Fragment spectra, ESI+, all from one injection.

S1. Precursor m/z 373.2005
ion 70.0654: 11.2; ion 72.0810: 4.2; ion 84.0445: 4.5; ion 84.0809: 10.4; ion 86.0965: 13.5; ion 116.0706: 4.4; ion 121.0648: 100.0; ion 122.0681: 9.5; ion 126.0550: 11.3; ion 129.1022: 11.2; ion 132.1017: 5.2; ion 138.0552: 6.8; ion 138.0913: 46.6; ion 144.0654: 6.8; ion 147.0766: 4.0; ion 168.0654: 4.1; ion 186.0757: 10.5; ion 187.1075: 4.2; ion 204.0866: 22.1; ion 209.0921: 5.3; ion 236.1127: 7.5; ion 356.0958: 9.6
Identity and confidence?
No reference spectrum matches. No confident formula. By mass alone: 144.0654 C6H10NO3+, 138.0552 C7H8NO2+, 86.0965 C5H12N+, 84.0809 C5H10N+, 70.0654 C4H8N+. RT 0.4 min.

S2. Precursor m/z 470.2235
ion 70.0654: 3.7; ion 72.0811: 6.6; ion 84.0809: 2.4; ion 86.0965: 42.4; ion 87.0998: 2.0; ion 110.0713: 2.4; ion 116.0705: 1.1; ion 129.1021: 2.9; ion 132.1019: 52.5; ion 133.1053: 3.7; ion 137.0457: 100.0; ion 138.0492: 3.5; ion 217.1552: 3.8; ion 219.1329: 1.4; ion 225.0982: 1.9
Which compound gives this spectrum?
Ion formula probably C20H32N5O8+. Another ion of the same compound would help confirm this. Confidence 0.66. RT 0.4 min.
Assigned peaks: 137.0457 = C5H5N4O+; 132.1019 = C6H14NO2+; 86.0965 = C5H12N+; 72.0811 = C4H10N+

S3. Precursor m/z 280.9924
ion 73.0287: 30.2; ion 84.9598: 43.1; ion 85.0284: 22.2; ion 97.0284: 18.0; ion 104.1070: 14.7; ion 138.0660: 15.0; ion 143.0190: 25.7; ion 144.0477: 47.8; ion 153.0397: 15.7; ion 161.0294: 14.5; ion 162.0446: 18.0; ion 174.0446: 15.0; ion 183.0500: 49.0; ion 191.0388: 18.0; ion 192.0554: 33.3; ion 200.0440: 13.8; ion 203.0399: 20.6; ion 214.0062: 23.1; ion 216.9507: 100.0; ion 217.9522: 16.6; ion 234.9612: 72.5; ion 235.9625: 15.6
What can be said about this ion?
Reads as inorganic or metal-containing ion. This scan alone may not settle the call. Confidence 0.76. RT 0.2 min.

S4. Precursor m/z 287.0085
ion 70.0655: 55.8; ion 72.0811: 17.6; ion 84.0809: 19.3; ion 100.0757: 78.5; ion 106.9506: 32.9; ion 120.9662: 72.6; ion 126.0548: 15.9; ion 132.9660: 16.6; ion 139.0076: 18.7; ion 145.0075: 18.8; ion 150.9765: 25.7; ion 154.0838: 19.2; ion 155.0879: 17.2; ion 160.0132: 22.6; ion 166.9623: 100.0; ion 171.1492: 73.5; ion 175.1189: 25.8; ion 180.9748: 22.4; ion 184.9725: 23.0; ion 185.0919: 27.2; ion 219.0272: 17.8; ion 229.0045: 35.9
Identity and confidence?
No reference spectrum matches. No confident formula. By mass alone: 84.0809 C5H10N+, 72.0811 C4H10N+, 70.0655 C4H8N+. RT 0.3 min.

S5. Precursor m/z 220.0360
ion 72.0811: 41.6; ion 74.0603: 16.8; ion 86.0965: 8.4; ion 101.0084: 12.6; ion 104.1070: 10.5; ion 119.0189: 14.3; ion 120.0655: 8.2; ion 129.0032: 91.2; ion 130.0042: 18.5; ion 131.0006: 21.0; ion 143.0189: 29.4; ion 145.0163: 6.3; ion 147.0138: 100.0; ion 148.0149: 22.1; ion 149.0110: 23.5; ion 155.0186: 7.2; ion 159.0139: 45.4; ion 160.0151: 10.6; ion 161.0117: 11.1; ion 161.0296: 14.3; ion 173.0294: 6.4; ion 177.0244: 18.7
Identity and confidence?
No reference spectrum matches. No confident formula. By mass alone: 120.0655 C4H10NO3+, 74.0603 C3H8NO+, 72.0811 C4H10N+. RT 0.3 min.

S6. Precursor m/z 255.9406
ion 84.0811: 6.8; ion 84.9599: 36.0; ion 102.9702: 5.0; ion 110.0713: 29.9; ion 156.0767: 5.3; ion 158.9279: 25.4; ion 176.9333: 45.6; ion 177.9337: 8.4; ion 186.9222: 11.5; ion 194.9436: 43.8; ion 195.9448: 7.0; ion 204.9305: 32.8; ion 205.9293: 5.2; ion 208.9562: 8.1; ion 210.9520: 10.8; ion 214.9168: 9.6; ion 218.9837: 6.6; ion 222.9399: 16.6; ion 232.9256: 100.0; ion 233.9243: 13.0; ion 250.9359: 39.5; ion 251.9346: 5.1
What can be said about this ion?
Reads as inorganic or metal-containing ion. Confidence 0.80. RT 0.2 min.

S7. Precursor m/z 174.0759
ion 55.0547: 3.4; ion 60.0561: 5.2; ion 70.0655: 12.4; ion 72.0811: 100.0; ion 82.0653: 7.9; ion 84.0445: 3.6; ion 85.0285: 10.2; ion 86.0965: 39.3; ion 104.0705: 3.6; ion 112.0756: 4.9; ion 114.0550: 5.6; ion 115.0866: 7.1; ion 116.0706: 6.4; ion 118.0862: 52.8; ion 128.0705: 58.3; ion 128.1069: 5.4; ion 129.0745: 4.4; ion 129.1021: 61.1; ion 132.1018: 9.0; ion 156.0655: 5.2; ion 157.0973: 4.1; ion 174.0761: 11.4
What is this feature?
C7H12NO4+; most likely C7H11NO4 as [M+H]+. No structure assigned. Confidence 0.80. RT 0.4 min.
Assigned peaks: 174.0761 = precursor; 156.0655 = C7H10NO3+ (loss of H2O); 128.0705 = C6H10NO2+ (loss of CH2O2); 118.0862 = C5H12NO2+ (loss of C2O2); 116.0706 = C5H10NO2+ (loss of C2H2O2); 114.0550 = C5H8NO2+ (loss of C2H4O2); 112.0756 = C6H10NO+ (loss of CH2O3); 86.0965 = C5H12N+ (loss of C2O4); 85.0285 = C4H5O2+ (loss of C3H7NO2); 82.0653 = C5H8N+ (loss of C2H4O4); 72.0811 = C4H10N+ (loss of C3H2O4); 70.0655 = C4H8N+ (loss of C3H4O4)

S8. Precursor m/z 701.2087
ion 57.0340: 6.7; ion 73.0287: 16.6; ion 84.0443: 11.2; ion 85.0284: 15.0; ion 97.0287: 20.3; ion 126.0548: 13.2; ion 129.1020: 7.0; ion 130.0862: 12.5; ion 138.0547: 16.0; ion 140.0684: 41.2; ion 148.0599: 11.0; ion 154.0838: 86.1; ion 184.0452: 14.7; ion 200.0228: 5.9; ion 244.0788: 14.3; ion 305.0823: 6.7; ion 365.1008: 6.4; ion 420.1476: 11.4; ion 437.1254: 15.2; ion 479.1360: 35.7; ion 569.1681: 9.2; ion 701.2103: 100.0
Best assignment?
Ion formula probably C25H42NaO21+. RT 0.3 min.

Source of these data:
Organism or sample type: Mus musculus
MS platform: Q Exactive
Study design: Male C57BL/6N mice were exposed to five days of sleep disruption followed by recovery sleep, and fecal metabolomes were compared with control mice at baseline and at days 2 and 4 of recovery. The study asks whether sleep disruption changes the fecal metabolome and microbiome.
Material: feces
Strain: C57BL/6N
Method: C18 UHPLC, Q Exactive, positive mode
Title: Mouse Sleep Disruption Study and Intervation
